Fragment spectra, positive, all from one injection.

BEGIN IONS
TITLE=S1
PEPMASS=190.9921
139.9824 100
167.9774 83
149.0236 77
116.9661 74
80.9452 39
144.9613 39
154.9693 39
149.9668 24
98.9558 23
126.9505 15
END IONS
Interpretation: Reads as calcium adduct ion (CaC4H9NO3S+). Estimated probability 0.61. Elutes at 254 s.

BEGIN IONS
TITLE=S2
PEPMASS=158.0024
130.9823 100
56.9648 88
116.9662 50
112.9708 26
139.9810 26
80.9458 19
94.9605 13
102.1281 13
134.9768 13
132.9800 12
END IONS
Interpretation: Likely inorganic or metal-containing ion. Estimated probability 0.80. Elutes at 259 s.

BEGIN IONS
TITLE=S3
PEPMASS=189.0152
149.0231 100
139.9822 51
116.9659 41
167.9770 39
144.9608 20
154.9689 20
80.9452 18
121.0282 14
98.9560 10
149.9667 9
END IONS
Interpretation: Likely inorganic or metal-containing ion. Estimated probability 0.80. Elutes at 287 s.

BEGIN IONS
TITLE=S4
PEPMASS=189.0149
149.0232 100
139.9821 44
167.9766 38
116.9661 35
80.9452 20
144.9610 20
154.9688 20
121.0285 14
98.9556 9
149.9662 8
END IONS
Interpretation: Likely inorganic or metal-containing ion. Estimated probability 0.80. Elutes at 288 s.

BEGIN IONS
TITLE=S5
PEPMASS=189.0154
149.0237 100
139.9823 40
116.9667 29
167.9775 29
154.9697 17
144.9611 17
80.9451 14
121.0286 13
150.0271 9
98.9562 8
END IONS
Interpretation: Likely inorganic or metal-containing ion. Estimated probability 0.80. Elutes at 298 s.

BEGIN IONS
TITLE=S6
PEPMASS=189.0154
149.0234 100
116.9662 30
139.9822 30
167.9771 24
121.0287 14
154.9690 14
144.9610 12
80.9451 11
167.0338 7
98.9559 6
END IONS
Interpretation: Likely inorganic or metal-containing ion. Estimated probability 0.80. Elutes at 314 s.

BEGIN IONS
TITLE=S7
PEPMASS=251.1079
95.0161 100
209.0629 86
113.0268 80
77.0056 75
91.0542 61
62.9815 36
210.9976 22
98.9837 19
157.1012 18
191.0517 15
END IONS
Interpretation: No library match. Formula: undetermined. Losses from the precursor: C3H6 to 209.0629. By mass alone: 157.1012 C12H13+, 91.0542 C7H7+. Elutes at 352 s.

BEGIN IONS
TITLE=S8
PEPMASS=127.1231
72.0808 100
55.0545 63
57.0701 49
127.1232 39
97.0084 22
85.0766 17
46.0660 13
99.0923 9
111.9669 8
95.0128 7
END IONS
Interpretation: Ion C7H15N2+, likely [M+H]+ of C7H14N2; structure open. Estimated probability 0.88. Elutes at 380 s.
Fragment ions: 127.1232 C7H15N2+ precursor; 99.0923 C5H11N2+; 85.0766 C4H9N2+; 72.0808 C4H10N+; 57.0701 C4H9+; 55.0545 C4H7+; 46.0660 C2H8N+

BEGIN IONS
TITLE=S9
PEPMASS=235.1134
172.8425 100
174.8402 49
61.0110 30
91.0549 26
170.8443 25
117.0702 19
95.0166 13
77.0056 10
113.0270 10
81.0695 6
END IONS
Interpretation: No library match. Formula: undetermined. By mass alone: 117.0702 C9H9+, 91.0549 C7H7+, 81.0695 C6H9+. Elutes at 381 s.

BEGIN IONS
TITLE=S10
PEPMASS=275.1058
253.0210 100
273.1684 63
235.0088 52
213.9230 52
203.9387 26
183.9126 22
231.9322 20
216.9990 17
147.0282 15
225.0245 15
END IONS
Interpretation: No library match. Formula: undetermined. Elutes at 387 s.

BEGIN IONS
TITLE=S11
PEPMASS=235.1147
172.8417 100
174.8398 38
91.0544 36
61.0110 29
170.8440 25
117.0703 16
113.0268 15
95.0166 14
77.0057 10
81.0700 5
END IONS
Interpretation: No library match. Formula: undetermined. By mass alone: 117.0703 C9H9+, 91.0544 C7H7+, 81.0700 C6H9+. Elutes at 389 s.

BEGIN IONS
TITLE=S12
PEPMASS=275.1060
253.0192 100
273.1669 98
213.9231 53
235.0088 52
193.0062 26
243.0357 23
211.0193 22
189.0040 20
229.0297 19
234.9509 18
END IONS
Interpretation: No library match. Formula: undetermined. Elutes at 397 s.

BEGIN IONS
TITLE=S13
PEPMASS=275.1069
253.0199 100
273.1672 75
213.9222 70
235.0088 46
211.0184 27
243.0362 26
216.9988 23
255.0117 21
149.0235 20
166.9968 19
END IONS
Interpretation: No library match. Formula: undetermined. Elutes at 402 s.

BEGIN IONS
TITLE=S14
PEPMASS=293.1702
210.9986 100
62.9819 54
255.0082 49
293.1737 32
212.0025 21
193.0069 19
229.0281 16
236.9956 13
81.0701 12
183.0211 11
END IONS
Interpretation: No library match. Formula: undetermined. By mass alone: 81.0701 C6H9+. Elutes at 404 s.

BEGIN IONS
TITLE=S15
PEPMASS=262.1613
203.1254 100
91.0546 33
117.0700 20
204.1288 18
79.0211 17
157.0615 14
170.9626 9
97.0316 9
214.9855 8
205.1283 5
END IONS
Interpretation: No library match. Formula: undetermined. By mass alone: 117.0700 C9H9+, 91.0546 C7H7+. Elutes at 406 s.

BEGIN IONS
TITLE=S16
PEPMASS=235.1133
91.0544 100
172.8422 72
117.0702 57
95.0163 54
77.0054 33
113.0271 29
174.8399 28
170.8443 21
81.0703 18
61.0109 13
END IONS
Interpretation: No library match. Formula: undetermined. By mass alone: 117.0702 C9H9+, 91.0544 C7H7+, 81.0703 C6H9+. Elutes at 407 s.

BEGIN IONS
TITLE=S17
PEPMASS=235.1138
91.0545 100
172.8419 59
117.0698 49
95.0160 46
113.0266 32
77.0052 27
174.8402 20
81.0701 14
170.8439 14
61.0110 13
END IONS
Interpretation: Ion formula probably C14H19OS+. Another ion of the same compound would help confirm this. Estimated probability 0.70. Elutes at 409 s.
Fragment ions: 117.0698 C9H9+; 91.0545 C7H7+; 81.0701 C6H9+; 77.0052 C2H5OS+; 61.0110 C2H5S+

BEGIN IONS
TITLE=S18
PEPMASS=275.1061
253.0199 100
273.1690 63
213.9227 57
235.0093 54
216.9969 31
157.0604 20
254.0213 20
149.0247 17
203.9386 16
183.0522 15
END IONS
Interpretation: Ion formula probably C14H20NaO2S+. Another ion of the same compound would help confirm this. Some main peaks are unassigned, so the spectrum may be mixed. Elutes at 410 s.

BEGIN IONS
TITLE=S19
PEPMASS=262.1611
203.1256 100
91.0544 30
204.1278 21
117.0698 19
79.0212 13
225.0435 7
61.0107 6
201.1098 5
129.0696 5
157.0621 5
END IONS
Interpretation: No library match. Formula: undetermined. By mass alone: 117.0698 C9H9+, 91.0544 C7H7+. Elutes at 425 s.

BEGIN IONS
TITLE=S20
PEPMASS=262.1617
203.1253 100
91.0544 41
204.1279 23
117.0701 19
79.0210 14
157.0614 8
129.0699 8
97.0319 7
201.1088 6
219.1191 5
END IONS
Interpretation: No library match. Formula: undetermined. By mass alone: 129.0699 C10H9+, 117.0701 C9H9+, 91.0544 C7H7+. Elutes at 427 s.

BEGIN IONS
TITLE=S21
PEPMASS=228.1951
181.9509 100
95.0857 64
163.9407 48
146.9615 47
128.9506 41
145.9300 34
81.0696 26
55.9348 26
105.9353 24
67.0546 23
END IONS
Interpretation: Ion C13H26NO2+, likely [M+NH4]+ of C13H22O2; structure open. Some main peaks are unassigned, so the spectrum may be mixed. Elutes at 435 s.

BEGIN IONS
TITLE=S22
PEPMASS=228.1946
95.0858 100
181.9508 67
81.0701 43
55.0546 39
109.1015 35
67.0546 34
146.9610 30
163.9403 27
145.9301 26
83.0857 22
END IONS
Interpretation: Ion C13H26NO2+, likely [M+NH4]+ of C13H22O2; structure open. Estimated probability 0.71. Elutes at 438 s.
Chance of each structure for C13H22O2 [M+NH4]+: [(5Z,9Z)-undeca-5,9-dienyl] acetate, CC=CCCC=CCCCCOC(C)=O 11%; none of these 89%
Fragment ions: 109.1015 C8H13+; 95.0858 C7H11+; 83.0857 C6H11+; 81.0701 C6H9+; 67.0546 C5H7+; 55.0546 C4H7+

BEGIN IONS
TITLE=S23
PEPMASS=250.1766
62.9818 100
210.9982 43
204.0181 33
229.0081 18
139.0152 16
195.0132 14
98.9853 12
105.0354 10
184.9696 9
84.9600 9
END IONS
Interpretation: Ion formula probably C13H25NNaO2+. Another ion of the same compound would help confirm this. Some main peaks are unassigned, so the spectrum may be mixed. Elutes at 439 s.

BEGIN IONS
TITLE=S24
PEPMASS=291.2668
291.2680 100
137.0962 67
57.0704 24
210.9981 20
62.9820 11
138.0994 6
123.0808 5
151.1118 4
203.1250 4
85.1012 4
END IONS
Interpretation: Ion formula probably C20H35O+. This scan alone may not settle the call. Estimated probability 0.75. Elutes at 451 s.
Fragment ions: 291.2680 C20H35O+ precursor; 151.1118 C10H15O+; 137.0962 C9H13O+; 123.0808 C8H11O+; 85.1012 C6H13+; 57.0704 C4H9+

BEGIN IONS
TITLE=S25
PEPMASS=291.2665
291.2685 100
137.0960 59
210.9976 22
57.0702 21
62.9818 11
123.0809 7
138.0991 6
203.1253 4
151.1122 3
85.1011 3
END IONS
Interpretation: Ion formula probably C20H35O+. This scan alone may not settle the call. Estimated probability 0.72. Elutes at 454 s.
Fragment ions: 291.2685 C20H35O+ precursor; 151.1122 C10H15O+; 137.0960 C9H13O+; 123.0809 C8H11O+; 85.1011 C6H13+; 57.0702 C4H9+

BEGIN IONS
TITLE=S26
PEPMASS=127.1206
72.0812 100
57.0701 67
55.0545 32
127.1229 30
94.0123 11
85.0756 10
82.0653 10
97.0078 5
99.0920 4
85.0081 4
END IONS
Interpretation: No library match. Formula: undetermined. Losses from the precursor: C3H6 to 85.0756. Elutes at 457 s.

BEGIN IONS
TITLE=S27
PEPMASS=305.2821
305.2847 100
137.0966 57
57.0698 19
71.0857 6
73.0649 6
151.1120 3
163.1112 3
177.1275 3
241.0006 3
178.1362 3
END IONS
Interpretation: Ion C21H37O+, likely [M+H]+ of C21H36O; structure open. Estimated probability 0.76. Elutes at 461 s.
Fragment ions: 305.2847 C21H37O+ precursor; 177.1275 C12H17O+; 163.1112 C11H15O+; 151.1120 C10H15O+; 137.0966 C9H13O+; 73.0649 C4H9O+; 71.0857 C5H11+; 57.0698 C4H9+

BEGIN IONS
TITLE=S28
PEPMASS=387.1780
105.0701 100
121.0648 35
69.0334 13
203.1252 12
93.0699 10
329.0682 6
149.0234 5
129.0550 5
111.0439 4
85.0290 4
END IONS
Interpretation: Ion C22H27O6+, likely [M+H]+ of C22H26O6; structure open. Estimated probability 0.73. Elutes at 465 s.
Chance of each structure for C22H26O6 [M+H]+: Cc1ccc(C2OC3COC(c4ccc(C)cc4)OC3C(C(O)CO)O2)cc1 34%; Cc1ccccc1C1(C)OC2COC(c3ccccc3)OC2C(C(O)CO)O1 11%; Cc1ccc(C2OCC(C(O)C(O)C3COC(c4ccc(C)cc4)O3)O2)cc1 6%; CC1(c2ccccc2)OC2COC(C)(c3ccccc3)OC2C(C(O)CO)O1 5%; Cc1ccc(C2OCC(C3OC(c4ccc(C)cc4)OC3C(O)CO)O2)cc1 4%; none of these 40%
Fragment ions: 149.0234 C8H5O3+; 129.0550 C6H9O3+; 121.0648 C8H9O+; 111.0439 C6H7O2+; 105.0701 C8H9+; 93.0699 C7H9+; 85.0290 C4H5O2+; 69.0334 C4H5O+

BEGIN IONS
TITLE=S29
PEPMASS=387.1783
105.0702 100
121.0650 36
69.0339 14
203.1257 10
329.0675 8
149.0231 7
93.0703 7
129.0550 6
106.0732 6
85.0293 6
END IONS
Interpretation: Ion C22H27O6+, likely [M+H]+ of C22H26O6; structure open. Estimated probability 0.73. Elutes at 469 s.
Chance of each structure for C22H26O6 [M+H]+: Cc1ccc(C2OC3COC(c4ccc(C)cc4)OC3C(C(O)CO)O2)cc1 34%; Cc1ccccc1C1(C)OC2COC(c3ccccc3)OC2C(C(O)CO)O1 11%; Cc1ccc(C2OCC(C(O)C(O)C3COC(c4ccc(C)cc4)O3)O2)cc1 6%; CC1(c2ccccc2)OC2COC(C)(c3ccccc3)OC2C(C(O)CO)O1 5%; Cc1ccc(C2OCC(C3OC(c4ccc(C)cc4)OC3C(O)CO)O2)cc1 4%; none of these 40%
Fragment ions: 149.0231 C8H5O3+; 129.0550 C6H9O3+; 121.0650 C8H9O+; 105.0702 C8H9+; 93.0703 C7H9+; 85.0293 C4H5O2+; 69.0339 C4H5O+

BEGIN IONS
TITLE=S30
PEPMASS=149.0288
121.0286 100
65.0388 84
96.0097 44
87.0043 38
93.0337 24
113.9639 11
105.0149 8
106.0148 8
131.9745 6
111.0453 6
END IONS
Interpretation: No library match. Formula: undetermined. Elutes at 483 s.

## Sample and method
Source: Taonia atomaria
Mass spectrometer: LCMS-qTOF
Preparation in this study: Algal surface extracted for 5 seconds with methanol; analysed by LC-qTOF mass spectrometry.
Sample: extract: methanol, 5 s surface rinse; material: algal surface extract
Study: Taonia atomaria COHESION project surface extract
